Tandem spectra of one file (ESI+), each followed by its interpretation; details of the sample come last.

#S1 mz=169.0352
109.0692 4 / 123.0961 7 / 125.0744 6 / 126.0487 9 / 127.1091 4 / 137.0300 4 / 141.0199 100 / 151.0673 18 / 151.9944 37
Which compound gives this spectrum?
Best ion formula, uncertain: C5H5N4O3+. This scan alone may not settle the call. Much of the strong signal is not assigned to this ion. Retention 3.6 min.

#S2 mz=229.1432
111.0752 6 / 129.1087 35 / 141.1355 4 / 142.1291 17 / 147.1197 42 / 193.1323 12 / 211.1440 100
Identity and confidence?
Best ion formula, uncertain: C12H21O4+. This scan alone may not settle the call. Much of the strong signal is not assigned to this ion. Retention 3.6 min.

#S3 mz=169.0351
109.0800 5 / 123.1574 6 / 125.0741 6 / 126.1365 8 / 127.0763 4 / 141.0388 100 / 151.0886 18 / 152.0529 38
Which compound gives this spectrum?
Best ion formula, uncertain: C5H5N4O3+. This scan alone may not settle the call. Retention 3.6 min.

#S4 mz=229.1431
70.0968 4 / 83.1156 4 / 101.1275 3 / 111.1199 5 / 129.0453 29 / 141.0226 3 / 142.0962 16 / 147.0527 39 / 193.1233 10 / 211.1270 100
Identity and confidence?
Best ion formula, uncertain: C12H21O4+. This scan alone may not settle the call. Much of the strong signal is not assigned to this ion. Retention 3.6 min.

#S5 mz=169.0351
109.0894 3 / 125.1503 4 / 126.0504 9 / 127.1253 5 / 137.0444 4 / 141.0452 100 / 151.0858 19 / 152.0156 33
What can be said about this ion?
Best ion formula, uncertain: C5H5N4O3+. This scan alone may not settle the call. Much of the strong signal is not assigned to this ion. Retention 3.6 min.

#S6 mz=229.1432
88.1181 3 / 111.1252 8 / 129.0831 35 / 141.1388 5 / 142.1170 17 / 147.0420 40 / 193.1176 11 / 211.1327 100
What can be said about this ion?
Best ion formula, uncertain: C12H21O4+. This scan alone may not settle the call. Much of the strong signal is not assigned to this ion. Retention 3.6 min.

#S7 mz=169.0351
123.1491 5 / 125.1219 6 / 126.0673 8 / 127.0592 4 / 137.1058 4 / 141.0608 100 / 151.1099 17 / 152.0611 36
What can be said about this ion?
Best ion formula, uncertain: C5H5N4O3+. This scan alone may not settle the call. Much of the strong signal is not assigned to this ion. Retention 3.6 min.

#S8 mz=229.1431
83.0976 5 / 88.1029 3 / 111.0599 5 / 129.0612 34 / 141.1692 4 / 142.0957 14 / 147.0682 40 / 193.1292 11 / 211.1347 100 = C12H19O3+ (H2O lost)
Identity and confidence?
Likely formula C12H20O4 ([M+H]+, ion C12H21O4+). Retention 3.6 min.

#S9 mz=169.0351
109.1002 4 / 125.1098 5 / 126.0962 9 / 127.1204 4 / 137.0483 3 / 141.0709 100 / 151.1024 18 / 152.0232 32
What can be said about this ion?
Best ion formula, uncertain: C5H5N4O3+. This scan alone may not settle the call. Much of the strong signal is not assigned to this ion. Retention 3.6 min.

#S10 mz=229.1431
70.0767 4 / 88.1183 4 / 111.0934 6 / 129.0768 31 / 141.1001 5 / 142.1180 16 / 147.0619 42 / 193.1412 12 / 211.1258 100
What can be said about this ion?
Best ion formula, uncertain: C12H21O4+. This scan alone may not settle the call. Much of the strong signal is not assigned to this ion. Retention 3.6 min.

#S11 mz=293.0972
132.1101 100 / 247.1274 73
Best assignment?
Best ion formula, uncertain: C10H17N2O8+. Another ion of the same compound would help confirm this. Retention 3.7 min.

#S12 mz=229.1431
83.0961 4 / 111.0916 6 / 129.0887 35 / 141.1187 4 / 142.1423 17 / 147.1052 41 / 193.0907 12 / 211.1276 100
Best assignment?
Best ion formula, uncertain: C12H21O4+. This scan alone may not settle the call. Much of the strong signal is not assigned to this ion. Retention 3.7 min.

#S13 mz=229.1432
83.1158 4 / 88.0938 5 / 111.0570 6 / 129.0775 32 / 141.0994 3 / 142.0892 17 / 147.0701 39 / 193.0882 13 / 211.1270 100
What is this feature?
Best ion formula, uncertain: C12H21O4+. This scan alone may not settle the call. Much of the strong signal is not assigned to this ion. Retention 3.7 min.

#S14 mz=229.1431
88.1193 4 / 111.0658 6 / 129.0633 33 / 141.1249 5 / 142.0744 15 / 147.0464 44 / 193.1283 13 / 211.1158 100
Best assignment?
Best ion formula, uncertain: C12H21O4+. This scan alone may not settle the call. Much of the strong signal is not assigned to this ion. Retention 3.7 min.

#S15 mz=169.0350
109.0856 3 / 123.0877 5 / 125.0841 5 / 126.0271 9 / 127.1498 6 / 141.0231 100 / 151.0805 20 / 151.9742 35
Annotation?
The ion is C5H5N4O3+. This scan alone may not settle the call. Much of the strong signal is not assigned to this ion. Retention 3.7 min.

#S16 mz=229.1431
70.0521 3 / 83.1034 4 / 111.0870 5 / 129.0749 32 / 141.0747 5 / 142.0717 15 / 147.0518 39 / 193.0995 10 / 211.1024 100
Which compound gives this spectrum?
The ion is C12H21O4+. This scan alone may not settle the call. Much of the strong signal is not assigned to this ion. Retention 3.7 min.

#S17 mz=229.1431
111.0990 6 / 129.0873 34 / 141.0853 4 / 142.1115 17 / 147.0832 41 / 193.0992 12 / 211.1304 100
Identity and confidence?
Best ion formula, uncertain: C12H21O4+. This scan alone may not settle the call. Much of the strong signal is not assigned to this ion. Retention 3.7 min.

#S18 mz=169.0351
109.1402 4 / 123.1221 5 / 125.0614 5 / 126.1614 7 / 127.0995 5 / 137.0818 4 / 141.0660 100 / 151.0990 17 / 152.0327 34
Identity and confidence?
Best ion formula, uncertain: C5H5N4O3+. This scan alone may not settle the call. Much of the strong signal is not assigned to this ion. Retention 3.7 min.

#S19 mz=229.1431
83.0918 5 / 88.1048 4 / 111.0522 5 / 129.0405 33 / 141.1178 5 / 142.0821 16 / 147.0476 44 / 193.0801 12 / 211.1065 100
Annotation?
Best ion formula, uncertain: C12H21O4+. This scan alone may not settle the call. Much of the strong signal is not assigned to this ion. Retention 3.7 min.

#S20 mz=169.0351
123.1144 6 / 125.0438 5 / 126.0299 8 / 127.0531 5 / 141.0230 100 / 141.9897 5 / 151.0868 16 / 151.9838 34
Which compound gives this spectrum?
The ion is C5H5N4O3+. This scan alone may not settle the call. Much of the strong signal is not assigned to this ion. Retention 3.8 min.

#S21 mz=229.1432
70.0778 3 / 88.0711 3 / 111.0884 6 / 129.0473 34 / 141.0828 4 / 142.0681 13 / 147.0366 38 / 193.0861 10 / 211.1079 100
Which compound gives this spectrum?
Best ion formula, uncertain: C12H21O4+. This scan alone may not settle the call. Much of the strong signal is not assigned to this ion. Retention 3.8 min.

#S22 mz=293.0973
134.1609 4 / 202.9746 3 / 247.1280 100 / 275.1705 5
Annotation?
Best ion formula, uncertain: C10H17N2O8+. Another ion of the same compound would help confirm this. Much of the strong signal is not assigned to this ion. Retention 3.8 min.

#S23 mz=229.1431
70.0917 3 / 83.1035 4 / 111.0855 6 / 129.0835 34 / 141.1151 4 / 142.0899 20 / 147.0793 40 = C10H11O+ (C2H10O3 lost) / 193.1212 12 = C12H17O2+ (2 H2O lost) / 211.1315 100 = C12H19O3+ (H2O lost)
Identity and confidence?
Likely formula C12H20O4 ([M+H]+, ion C12H21O4+). This scan alone may not settle the call. Retention 3.8 min.

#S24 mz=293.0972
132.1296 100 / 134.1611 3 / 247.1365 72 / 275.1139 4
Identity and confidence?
Best ion formula, uncertain: C10H17N2O8+. Another ion of the same compound would help confirm this. Much of the strong signal is not assigned to this ion. Retention 3.8 min.

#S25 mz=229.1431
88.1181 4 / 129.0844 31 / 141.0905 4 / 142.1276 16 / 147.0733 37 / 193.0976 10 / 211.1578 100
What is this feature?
Best ion formula, uncertain: C12H21O4+. This scan alone may not settle the call. Much of the strong signal is not assigned to this ion. Retention 3.8 min.

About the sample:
Organism: Homo sapiens
Acquired on: LTQ Orbitrap Velos (Thermo Scientific)
Sample metadata: material: maternal plasma
Dataset: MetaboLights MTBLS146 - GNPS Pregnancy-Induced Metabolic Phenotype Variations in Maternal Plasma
Tags: Homo sapiens
